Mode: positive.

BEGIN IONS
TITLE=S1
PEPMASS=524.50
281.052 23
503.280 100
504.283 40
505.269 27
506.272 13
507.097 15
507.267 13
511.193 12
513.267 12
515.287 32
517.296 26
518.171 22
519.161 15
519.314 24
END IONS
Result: Reads as siloxane background ion. This scan alone may not settle the call. Eluted at 927 s.

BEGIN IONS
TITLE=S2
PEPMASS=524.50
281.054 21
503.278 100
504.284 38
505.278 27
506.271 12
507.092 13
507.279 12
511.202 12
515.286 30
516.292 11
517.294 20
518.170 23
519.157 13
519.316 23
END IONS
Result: Reads as siloxane background ion. This scan alone may not settle the call. Eluted at 928 s.

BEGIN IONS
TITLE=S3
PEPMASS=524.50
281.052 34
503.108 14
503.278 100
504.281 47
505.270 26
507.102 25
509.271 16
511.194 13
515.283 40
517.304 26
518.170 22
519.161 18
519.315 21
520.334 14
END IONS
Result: Reads as siloxane background ion. This scan alone may not settle the call. Eluted at 928 s.

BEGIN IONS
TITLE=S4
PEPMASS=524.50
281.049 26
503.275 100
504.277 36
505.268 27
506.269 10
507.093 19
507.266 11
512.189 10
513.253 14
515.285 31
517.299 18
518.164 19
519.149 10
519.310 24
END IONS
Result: Reads as siloxane background ion. This scan alone may not settle the call. Eluted at 929 s.

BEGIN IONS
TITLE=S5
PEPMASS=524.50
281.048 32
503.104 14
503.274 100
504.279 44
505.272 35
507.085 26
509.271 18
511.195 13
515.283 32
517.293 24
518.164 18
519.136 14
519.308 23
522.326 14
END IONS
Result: Reads as siloxane background ion. This scan alone may not settle the call. Eluted at 930 s.

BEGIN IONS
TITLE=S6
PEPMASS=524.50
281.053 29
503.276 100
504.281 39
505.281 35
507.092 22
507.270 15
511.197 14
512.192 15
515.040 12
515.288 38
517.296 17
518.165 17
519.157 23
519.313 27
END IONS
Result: Reads as siloxane background ion. This scan alone may not settle the call. Eluted at 930 s.

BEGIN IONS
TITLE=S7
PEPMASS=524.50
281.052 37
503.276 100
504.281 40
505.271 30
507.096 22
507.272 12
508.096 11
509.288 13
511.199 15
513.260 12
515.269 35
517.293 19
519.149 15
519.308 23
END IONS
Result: Reads as siloxane background ion. This scan alone may not settle the call. Eluted at 931 s.

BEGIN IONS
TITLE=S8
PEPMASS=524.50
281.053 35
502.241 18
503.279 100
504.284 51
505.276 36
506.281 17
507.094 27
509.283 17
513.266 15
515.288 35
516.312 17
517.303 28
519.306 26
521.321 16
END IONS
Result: Reads as siloxane background ion. This scan alone may not settle the call. Eluted at 932 s.

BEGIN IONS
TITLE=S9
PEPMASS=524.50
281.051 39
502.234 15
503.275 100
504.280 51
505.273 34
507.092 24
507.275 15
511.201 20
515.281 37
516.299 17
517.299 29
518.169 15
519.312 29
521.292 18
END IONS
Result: Reads as siloxane background ion. This scan alone may not settle the call. Eluted at 933 s.

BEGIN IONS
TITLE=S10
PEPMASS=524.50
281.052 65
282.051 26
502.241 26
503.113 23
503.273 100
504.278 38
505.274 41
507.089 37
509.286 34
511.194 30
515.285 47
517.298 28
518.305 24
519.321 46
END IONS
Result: Reads as siloxane background ion. This scan alone may not settle the call. Eluted at 933 s.

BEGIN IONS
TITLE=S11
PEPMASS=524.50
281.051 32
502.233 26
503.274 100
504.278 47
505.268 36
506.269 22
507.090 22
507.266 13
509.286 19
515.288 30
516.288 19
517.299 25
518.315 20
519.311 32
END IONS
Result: Reads as siloxane background ion. This scan alone may not settle the call. Eluted at 934 s.

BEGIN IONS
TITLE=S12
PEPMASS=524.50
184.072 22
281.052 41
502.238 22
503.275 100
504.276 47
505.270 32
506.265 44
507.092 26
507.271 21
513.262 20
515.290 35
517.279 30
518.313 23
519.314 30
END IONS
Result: Reads as siloxane background ion. This scan alone may not settle the call. Eluted at 935 s.

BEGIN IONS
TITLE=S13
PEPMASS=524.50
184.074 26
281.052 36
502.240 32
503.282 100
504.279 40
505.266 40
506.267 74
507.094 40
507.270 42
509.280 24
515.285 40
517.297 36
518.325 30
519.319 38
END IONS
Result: Reads as siloxane background ion. This scan alone may not settle the call. Eluted at 935 s.

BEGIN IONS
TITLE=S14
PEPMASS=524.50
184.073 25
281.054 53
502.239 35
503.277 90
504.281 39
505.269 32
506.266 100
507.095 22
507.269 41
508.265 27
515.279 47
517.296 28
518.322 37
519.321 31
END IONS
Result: Reads as siloxane background ion. This scan alone may not settle the call. Eluted at 936 s.

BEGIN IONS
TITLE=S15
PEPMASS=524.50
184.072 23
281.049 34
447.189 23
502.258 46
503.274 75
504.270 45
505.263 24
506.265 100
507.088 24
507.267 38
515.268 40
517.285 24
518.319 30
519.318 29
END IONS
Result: Reads as siloxane background ion. This scan alone may not settle the call. Eluted at 937 s.

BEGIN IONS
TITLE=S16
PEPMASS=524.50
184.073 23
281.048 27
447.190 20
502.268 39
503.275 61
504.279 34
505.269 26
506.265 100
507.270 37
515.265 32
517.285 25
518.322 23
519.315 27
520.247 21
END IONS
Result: Reads as siloxane background ion. This scan alone may not settle the call. Eluted at 937 s.

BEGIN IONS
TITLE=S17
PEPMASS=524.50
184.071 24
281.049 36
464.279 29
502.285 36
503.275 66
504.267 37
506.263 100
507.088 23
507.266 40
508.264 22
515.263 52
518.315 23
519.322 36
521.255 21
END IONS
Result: Reads as siloxane background ion. This scan alone may not settle the call. Eluted at 938 s.

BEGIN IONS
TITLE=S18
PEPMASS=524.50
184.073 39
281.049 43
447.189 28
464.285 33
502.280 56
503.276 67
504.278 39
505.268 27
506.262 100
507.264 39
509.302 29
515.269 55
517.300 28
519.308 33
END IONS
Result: Reads as siloxane background ion. This scan alone may not settle the call. Eluted at 939 s.

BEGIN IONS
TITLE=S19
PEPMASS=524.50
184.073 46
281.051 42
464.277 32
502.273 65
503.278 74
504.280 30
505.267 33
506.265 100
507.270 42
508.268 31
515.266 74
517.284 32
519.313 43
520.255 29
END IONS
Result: Reads as siloxane background ion. This scan alone may not settle the call. Eluted at 939 s.

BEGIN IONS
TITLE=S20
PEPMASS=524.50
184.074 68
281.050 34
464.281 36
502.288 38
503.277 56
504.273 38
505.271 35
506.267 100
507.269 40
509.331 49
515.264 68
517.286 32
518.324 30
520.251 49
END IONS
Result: Reads as siloxane background ion. This scan alone may not settle the call. Eluted at 940 s.

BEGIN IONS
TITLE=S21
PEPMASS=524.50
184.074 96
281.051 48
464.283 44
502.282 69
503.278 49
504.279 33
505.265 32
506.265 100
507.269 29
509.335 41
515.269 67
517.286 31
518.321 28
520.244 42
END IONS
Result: Reads as siloxane background ion. This scan alone may not settle the call. Eluted at 941 s.

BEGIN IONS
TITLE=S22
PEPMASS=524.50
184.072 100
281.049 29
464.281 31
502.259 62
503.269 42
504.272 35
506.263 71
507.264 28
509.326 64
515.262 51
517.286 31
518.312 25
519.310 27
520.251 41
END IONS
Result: Reads as siloxane background ion. This scan alone may not settle the call. Eluted at 941 s.

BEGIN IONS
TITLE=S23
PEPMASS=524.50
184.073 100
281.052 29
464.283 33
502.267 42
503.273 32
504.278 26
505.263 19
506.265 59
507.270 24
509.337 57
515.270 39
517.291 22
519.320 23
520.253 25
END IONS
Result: Reads as siloxane background ion. This scan alone may not settle the call. Eluted at 942 s.

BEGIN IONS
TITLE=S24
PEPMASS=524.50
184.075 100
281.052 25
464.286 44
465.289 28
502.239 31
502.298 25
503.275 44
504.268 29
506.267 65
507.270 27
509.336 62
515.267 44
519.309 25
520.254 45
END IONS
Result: Reads as siloxane background ion. This scan alone may not settle the call. Eluted at 943 s.

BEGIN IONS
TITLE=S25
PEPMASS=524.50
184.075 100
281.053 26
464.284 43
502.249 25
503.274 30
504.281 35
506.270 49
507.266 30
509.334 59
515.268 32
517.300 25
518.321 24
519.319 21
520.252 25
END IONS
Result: Reads as siloxane background ion. This scan alone may not settle the call. Eluted at 944 s.

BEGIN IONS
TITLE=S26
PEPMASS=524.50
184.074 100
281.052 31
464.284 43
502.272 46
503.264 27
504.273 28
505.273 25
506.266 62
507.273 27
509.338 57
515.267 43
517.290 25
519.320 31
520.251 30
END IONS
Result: Reads as siloxane background ion. This scan alone may not settle the call. Eluted at 944 s.

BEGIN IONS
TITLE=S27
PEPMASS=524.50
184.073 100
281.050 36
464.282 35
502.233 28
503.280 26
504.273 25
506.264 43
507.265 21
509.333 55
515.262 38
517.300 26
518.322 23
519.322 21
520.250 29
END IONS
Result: Reads as siloxane background ion. This scan alone may not settle the call. Eluted at 945 s.

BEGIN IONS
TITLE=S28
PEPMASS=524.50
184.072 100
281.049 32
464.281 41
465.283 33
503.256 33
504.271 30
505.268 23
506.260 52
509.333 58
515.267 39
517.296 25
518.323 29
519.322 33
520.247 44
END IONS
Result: Reads as siloxane background ion. This scan alone may not settle the call. Eluted at 946 s.

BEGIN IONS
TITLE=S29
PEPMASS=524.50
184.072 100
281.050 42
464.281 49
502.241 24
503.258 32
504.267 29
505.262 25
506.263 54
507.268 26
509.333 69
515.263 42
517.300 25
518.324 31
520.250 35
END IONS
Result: Reads as siloxane background ion. This scan alone may not settle the call. Eluted at 946 s.

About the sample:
Sample origin: Homo sapiens
Acquired on: TripleTOF 5600+
Study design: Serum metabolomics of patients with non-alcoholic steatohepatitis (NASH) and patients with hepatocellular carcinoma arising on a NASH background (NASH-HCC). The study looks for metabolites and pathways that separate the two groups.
Method: SWATH positive mode
Material: serum
Clinical group: NASH with hepatocellular carcinoma
Title: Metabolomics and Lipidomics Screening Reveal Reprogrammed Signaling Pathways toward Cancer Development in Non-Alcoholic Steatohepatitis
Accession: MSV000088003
